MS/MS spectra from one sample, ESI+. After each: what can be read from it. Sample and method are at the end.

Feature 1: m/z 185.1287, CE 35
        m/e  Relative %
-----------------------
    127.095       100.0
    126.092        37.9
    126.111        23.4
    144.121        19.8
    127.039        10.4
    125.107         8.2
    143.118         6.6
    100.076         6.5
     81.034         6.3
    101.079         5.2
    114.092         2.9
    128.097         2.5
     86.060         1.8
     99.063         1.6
The ion is C9H17N2O2+. This scan alone may not settle the call. Much of the strong signal is not assigned to this ion. Observed at 4.3 min.

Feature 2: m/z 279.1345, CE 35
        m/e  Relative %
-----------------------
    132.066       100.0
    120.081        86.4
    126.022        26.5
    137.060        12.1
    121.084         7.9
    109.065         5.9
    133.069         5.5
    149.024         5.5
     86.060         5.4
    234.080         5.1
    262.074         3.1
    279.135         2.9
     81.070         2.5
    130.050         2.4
Tentatively NC(Cc1ccccc1)C(=O)N1CC(O)CC1C(=O)O or a related isomer (C14H18N2O4, [M+H]+). Likely class: Carboxylic acids and derivatives. Estimated probability 0.70. Observed at 4.3 min.
Possible structures for C14H18N2O4 [M+H]+ (probability): NC(Cc1ccccc1)C(=O)N1CC(O)CC1C(=O)O: 0.70; NC(Cc1ccccc1)C(=O)OC1CNC(C(=O)O)C1: 0.03; something else: 0.27
Peak assignments: 279.135 precursor; 149.024 C8H5O3+; 137.060 C8H9O2+; 132.066 C5H10NO3+; 120.081 C8H10N+; 109.065 C7H9O+; 86.060 C4H8NO+

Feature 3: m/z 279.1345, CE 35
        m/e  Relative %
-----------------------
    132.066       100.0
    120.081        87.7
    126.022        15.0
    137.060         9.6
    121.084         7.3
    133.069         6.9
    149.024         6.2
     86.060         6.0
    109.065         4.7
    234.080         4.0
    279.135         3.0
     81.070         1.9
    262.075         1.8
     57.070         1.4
Tentatively NC(Cc1ccccc1)C(=O)N1CC(O)CC1C(=O)O or a related isomer (C14H18N2O4, [M+H]+). Likely class: Carboxylic acids and derivatives. Estimated probability 0.70. Observed at 4.3 min.
Possible structures for C14H18N2O4 [M+H]+ (probability): NC(Cc1ccccc1)C(=O)N1CC(O)CC1C(=O)O: 0.70; NC(Cc1ccccc1)C(=O)OC1CNC(C(=O)O)C1: 0.03; something else: 0.27
Peak assignments: 279.135 precursor; 149.024 C8H5O3+; 137.060 C8H9O2+; 132.066 C5H10NO3+; 120.081 C8H10N+; 109.065 C7H9O+; 86.060 C4H8NO+

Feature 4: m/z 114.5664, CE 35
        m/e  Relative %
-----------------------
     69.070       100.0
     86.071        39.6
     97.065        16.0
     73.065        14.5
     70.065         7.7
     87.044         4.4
No confident match or formula. Observed at 4.3 min.

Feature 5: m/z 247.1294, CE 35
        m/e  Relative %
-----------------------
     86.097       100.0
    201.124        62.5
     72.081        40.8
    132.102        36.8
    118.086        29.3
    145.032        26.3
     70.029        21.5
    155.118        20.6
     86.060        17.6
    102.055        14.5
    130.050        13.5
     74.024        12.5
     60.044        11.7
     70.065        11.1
C10H19N2O5+; most likely C10H18N2O5 as [M+H]+. No structure assigned. Likely class: Carboxylic acids and derivatives. Estimated probability 0.94. Observed at 4.3 min.
Possible structures for C10H18N2O5 [M+H]+ (probability): Asp-Ile, CCC(C)C(NC(=O)C(N)CC(=O)O)C(=O)O: 0.30; aspartylleucine, CC(C)CC(NC(=O)C(N)CC(=O)O)C(=O)O: 0.18; something else: 0.52
Peak assignments: 201.124 C9H17N2O3+ (CH2O2 lost); 155.118 C8H15N2O+ (C2H4O4 lost); 132.102 C6H14NO2+; 130.050 C5H8NO3+; 118.086 C5H12NO2+; 102.055 C4H8NO2+; 86.097 C5H12N+; 86.060 C4H8NO+; 74.024 C2H4NO2+; 72.081 C4H10N+; 70.065 C4H8N+; 70.029 C3H4NO+; 60.044 C2H6NO+

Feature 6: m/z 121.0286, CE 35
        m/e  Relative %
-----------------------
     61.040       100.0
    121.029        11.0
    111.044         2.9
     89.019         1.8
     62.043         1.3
Ion formula probably C7H5O2+. Much of the strong signal is not assigned to this ion. Observed at 4.3 min.

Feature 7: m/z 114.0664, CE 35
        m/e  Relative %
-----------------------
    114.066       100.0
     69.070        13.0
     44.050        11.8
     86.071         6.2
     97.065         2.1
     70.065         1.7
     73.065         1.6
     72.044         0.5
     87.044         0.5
[M+H]+ of C4H7N3O, probably Creatinine, CN1CC(=O)NC1=N. Observed at 4.3 min.

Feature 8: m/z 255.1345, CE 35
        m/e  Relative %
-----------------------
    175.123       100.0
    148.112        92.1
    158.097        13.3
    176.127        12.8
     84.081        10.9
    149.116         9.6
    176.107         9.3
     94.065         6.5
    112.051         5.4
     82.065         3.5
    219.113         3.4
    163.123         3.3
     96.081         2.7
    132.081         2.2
Tentatively pyrraline, NC(CCCCn1c(C=O)ccc1CO)C(=O)O (C12H18N2O4, [M+H]+). Likely class: Carboxylic acids and derivatives. Estimated probability 0.69. Observed at 4.3 min.
Possible structures for C12H18N2O4 [M+H]+ (probability): pyrraline, NC(CCCCn1c(C=O)ccc1CO)C(=O)O: 0.69; NC(CCCCc1cc(CO)[nH]c1C=O)C(=O)O: 0.04; something else: 0.27
Peak assignments: 176.107 C11H14NO+ (CH5NO3 lost); 175.123 C11H15N2+ (CH4O4 lost); 158.097 C11H12N+ (CH7NO4 lost); 148.112 C10H14N+; 94.065 C6H8N+; 84.081 C5H10N+

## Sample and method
Mass spectrometer: Thermo Orbitrap Exploris 480
Run type: pooled QC
Sample: chromatography: Reversed phase; ACQUITY UPLC HSS C18 (100 x 2.1mm,1.8um); sample source: Solvent Mixture; material: Urine
Project: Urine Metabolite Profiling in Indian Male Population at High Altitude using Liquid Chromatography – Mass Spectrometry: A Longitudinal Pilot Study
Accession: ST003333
